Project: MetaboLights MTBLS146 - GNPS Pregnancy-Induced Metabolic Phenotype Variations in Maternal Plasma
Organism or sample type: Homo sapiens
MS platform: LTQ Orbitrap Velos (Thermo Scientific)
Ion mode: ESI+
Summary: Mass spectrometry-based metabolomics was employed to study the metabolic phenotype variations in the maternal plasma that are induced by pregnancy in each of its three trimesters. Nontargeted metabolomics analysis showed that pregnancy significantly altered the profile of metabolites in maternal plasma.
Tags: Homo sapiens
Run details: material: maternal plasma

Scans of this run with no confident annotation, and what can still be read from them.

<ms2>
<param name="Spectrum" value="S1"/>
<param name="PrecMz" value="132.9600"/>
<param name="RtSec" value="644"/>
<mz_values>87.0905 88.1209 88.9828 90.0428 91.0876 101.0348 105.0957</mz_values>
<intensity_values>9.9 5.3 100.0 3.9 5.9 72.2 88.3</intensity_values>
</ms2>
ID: Likely inorganic or metal-containing ion. This scan alone may not settle the call.

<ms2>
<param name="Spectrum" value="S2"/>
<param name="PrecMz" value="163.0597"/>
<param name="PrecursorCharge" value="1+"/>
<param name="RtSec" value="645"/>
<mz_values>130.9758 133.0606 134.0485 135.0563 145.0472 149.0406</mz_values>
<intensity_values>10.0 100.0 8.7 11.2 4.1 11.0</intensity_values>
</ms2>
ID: Best ion formula, uncertain: C6H11O5+. This scan alone may not settle the call. Some main peaks are unassigned, so the spectrum may be mixed.

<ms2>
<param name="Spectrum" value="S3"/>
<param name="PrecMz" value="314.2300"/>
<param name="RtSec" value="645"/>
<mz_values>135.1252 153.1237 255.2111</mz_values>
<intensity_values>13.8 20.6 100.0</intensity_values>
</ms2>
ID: Best ion formula, uncertain: C17H32NO4+. This scan alone may not settle the call. Some main peaks are unassigned, so the spectrum may be mixed.

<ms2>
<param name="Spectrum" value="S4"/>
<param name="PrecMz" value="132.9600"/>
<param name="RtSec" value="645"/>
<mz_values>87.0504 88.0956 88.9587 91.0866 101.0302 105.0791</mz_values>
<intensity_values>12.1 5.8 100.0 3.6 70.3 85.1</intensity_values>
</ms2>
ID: Likely inorganic or metal-containing ion. This scan alone may not settle the call.

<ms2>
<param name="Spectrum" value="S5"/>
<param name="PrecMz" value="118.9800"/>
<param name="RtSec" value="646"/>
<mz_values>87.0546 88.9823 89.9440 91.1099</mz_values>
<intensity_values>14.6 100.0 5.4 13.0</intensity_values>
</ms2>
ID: Likely inorganic or metal-containing ion. This scan alone may not settle the call.

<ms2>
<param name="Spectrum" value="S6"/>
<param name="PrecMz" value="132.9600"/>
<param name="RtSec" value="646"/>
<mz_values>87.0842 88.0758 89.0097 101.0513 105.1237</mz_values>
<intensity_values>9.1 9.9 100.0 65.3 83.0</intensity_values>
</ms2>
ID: Likely inorganic or metal-containing ion. This scan alone may not settle the call.

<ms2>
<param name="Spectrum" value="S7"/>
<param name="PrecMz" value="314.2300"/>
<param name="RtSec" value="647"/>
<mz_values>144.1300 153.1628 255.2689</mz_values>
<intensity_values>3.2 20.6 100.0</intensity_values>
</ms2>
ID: Best ion formula, uncertain: C17H32NO4+. This scan alone may not settle the call. Some main peaks are unassigned, so the spectrum may be mixed.

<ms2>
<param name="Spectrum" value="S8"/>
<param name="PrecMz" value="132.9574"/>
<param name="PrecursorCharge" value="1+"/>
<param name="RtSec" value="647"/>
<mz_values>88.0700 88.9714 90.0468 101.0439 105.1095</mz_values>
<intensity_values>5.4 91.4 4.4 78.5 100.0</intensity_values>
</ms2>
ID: Likely inorganic or metal-containing ion. This scan alone may not settle the call.

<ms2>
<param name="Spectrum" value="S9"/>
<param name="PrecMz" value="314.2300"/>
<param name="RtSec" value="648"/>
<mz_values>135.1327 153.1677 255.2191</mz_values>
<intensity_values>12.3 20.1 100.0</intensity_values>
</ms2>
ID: Best ion formula, uncertain: C17H32NO4+. This scan alone may not settle the call.

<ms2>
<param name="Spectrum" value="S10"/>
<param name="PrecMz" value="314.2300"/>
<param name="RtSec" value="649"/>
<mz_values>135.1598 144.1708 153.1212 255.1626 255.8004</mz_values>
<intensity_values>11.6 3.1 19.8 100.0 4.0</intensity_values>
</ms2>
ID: Best ion formula, uncertain: C17H32NO4+. This scan alone may not settle the call. Some main peaks are unassigned, so the spectrum may be mixed.

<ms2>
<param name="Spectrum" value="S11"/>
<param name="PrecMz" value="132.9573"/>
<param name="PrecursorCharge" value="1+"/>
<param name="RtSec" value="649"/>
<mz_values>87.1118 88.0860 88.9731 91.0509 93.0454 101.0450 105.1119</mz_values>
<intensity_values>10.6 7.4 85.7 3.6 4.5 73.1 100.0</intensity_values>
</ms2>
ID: Likely inorganic or metal-containing ion. This scan alone may not settle the call.

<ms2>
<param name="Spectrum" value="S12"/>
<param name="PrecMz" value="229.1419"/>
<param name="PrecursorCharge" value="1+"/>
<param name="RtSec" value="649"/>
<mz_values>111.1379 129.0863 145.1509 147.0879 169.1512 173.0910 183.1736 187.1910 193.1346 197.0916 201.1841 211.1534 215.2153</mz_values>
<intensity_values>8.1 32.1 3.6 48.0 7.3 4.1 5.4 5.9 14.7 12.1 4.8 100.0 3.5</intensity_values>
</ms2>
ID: Best ion formula, uncertain: C12H21O4+. This scan alone may not settle the call. Some main peaks are unassigned, so the spectrum may be mixed.

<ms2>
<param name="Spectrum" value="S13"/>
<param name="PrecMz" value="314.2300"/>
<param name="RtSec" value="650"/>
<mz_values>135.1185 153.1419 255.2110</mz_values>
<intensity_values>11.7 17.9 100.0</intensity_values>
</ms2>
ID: Best ion formula, uncertain: C17H32NO4+. This scan alone may not settle the call. Some main peaks are unassigned, so the spectrum may be mixed.

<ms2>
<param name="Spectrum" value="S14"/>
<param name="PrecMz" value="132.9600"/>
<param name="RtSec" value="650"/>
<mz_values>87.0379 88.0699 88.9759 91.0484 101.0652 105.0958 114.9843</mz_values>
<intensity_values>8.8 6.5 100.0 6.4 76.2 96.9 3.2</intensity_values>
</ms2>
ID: Likely inorganic or metal-containing ion. This scan alone may not settle the call.

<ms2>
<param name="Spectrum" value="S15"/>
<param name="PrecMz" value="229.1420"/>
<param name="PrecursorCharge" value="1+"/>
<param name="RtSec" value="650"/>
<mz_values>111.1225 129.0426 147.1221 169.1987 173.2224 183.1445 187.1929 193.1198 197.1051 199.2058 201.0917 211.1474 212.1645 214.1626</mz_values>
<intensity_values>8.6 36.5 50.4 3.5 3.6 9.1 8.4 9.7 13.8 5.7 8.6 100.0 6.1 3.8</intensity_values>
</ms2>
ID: Best ion formula, uncertain: C12H21O4+. This scan alone may not settle the call. Some main peaks are unassigned, so the spectrum may be mixed.

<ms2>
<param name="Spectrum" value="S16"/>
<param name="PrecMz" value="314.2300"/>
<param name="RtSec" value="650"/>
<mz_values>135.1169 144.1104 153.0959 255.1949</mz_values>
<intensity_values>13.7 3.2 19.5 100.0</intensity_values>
<ann>"C10H15+" "" "" "C15H27O3+ loss of C2H5NO"</ann>
</ms2>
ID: Best ion formula, uncertain: C17H32NO4+. This scan alone may not settle the call.

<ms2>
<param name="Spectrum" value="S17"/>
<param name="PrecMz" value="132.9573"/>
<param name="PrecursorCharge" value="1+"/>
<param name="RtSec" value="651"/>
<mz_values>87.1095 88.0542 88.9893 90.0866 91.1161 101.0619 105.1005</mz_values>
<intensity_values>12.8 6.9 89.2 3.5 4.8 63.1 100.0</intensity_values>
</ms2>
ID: Likely inorganic or metal-containing ion. This scan alone may not settle the call.

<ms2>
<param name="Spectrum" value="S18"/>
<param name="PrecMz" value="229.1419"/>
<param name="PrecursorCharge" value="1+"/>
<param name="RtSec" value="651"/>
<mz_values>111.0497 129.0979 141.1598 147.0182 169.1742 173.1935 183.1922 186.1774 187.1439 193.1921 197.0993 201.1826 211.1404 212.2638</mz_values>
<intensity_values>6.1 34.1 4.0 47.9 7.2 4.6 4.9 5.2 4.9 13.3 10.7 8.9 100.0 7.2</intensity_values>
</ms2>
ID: Best ion formula, uncertain: C12H21O4+. This scan alone may not settle the call. Some main peaks are unassigned, so the spectrum may be mixed.

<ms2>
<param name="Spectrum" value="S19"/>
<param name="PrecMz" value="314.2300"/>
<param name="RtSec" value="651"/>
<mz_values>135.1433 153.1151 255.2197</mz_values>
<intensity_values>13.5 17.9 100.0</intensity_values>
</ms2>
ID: Best ion formula, uncertain: C17H32NO4+. This scan alone may not settle the call.

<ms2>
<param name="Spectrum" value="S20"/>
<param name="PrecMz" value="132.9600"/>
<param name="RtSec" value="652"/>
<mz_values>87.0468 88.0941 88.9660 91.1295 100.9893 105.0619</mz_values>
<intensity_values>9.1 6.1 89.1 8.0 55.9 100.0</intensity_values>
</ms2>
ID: Likely inorganic or metal-containing ion. This scan alone may not settle the call.

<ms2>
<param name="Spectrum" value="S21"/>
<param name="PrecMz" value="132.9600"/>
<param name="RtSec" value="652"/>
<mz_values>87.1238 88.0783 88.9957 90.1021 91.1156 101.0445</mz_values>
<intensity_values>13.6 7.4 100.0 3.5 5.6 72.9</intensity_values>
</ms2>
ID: Likely inorganic or metal-containing ion. This scan alone may not settle the call.

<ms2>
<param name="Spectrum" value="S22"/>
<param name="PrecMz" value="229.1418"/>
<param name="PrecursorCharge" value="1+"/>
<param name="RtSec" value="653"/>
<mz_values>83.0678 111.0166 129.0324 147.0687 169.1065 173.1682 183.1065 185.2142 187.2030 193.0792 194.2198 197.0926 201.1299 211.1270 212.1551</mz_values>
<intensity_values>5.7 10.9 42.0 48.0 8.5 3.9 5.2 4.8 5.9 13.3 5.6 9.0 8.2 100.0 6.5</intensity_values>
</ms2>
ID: Best ion formula, uncertain: C12H21O4+. This scan alone may not settle the call. Some main peaks are unassigned, so the spectrum may be mixed.
